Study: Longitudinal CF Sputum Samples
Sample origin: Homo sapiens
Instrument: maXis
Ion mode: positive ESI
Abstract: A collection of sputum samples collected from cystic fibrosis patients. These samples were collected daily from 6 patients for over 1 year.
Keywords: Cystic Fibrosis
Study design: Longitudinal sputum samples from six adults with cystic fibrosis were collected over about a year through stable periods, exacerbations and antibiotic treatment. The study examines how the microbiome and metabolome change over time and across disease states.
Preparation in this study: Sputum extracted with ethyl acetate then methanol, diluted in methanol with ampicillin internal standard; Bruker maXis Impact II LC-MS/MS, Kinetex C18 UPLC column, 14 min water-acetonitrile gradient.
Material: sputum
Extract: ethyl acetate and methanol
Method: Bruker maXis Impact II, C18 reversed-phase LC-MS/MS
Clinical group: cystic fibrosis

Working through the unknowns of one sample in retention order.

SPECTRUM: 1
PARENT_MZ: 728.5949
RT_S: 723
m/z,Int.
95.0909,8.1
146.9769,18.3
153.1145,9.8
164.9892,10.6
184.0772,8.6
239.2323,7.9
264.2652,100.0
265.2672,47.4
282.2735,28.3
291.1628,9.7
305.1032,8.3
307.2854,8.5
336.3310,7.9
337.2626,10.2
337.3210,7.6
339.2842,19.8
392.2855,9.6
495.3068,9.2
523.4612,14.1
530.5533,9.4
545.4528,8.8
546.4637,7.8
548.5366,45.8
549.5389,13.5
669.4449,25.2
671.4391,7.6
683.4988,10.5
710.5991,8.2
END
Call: Tentative composition C42H82NO8+. This scan alone may not settle the call. Much of the strong signal is not assigned to this ion.

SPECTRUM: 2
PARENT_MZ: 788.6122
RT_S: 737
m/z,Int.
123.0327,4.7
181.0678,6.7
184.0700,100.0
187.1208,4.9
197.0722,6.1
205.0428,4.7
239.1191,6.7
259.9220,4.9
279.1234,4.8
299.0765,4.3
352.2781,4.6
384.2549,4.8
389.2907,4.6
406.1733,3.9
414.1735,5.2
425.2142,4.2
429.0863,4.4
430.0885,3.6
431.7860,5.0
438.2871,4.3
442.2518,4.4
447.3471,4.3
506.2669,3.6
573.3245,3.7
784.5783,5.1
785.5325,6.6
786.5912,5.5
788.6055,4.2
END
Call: Tentative composition C44H87NO8P+.

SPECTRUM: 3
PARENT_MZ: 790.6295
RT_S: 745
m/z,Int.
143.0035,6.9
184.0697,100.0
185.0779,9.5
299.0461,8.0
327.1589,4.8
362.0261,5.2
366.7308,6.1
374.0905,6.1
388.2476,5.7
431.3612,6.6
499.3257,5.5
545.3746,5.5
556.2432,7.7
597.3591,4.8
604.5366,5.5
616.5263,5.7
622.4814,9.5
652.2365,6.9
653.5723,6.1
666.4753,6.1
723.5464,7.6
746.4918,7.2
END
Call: The ion is C44H89NO8P+.

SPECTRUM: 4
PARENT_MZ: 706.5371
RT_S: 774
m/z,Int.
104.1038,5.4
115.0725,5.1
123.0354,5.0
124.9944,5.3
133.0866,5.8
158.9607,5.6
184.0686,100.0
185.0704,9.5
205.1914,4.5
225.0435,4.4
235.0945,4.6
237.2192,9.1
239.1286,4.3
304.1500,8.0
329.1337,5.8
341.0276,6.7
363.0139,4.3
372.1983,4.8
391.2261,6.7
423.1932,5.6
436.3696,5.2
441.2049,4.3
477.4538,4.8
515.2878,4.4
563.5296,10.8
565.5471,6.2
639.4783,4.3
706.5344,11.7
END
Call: The ion is C38H77NO8P+. Much of the strong signal is not assigned to this ion.

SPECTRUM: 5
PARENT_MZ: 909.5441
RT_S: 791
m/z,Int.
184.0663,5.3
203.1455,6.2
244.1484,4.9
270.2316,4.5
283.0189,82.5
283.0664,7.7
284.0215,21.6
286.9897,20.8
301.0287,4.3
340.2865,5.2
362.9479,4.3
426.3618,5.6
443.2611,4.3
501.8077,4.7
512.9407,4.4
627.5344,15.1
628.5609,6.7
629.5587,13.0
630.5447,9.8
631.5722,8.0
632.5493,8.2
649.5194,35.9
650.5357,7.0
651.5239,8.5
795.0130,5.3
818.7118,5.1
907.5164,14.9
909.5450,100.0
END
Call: Likely the lipid PI 38:4 (C47H83O13P, [M+Na]+). (p = 0.75)

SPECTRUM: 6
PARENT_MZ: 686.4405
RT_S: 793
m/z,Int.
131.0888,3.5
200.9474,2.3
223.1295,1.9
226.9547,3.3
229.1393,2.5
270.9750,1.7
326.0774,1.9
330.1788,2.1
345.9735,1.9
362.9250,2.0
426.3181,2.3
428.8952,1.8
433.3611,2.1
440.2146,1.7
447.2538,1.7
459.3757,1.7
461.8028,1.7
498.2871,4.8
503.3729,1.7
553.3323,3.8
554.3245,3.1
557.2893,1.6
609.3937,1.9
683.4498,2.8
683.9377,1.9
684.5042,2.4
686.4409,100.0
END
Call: Tentative composition C36H65NO9P+. This scan alone may not settle the call.

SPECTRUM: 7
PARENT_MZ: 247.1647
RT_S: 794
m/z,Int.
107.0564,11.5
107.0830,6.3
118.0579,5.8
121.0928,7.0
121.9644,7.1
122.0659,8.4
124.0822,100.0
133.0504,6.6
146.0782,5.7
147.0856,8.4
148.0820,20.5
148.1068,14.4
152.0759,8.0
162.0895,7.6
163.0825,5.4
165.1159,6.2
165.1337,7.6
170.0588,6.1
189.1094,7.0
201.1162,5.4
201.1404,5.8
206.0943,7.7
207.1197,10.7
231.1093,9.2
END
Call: Tentative composition C11H23N2O4+. Much of the strong signal is not assigned to this ion.

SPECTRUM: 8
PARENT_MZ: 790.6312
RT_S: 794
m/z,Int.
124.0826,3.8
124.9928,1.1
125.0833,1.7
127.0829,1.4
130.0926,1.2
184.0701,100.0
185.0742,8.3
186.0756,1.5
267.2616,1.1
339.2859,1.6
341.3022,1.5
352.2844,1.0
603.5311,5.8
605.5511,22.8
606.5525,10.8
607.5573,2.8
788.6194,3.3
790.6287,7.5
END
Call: The ion is C44H89NO8P+.

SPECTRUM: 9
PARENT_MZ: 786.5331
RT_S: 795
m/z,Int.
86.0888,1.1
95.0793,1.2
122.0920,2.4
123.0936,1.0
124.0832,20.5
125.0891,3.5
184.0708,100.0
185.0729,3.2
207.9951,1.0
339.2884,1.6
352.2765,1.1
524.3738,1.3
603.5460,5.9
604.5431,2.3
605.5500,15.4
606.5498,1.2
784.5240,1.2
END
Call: Tentative composition C42H77NO10P+. (p = 0.79).
Annotated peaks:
  m/z 605.5500 C39H73O4+ loss of C3H4NO6P

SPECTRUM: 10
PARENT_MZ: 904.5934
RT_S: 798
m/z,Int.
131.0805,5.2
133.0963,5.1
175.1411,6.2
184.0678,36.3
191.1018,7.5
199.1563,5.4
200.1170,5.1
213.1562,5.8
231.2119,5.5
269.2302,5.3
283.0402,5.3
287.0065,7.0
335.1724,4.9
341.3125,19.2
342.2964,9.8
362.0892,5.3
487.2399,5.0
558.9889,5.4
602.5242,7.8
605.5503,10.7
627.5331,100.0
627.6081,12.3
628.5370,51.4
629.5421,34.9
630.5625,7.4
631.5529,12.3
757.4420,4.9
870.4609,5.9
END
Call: Tentative composition C47H87NO13P+. (p = 0.58).
Annotated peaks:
  m/z 231.2119 C17H27+
  m/z 342.2964 C20H40NO3+
  m/z 602.5242 C35H73NO4P+
  m/z 605.5503 C39H73O4+
  m/z 627.5331 C41H71O4+
  m/z 627.6081 C43H79O2+
  m/z 628.5370 C37H75NO4P+
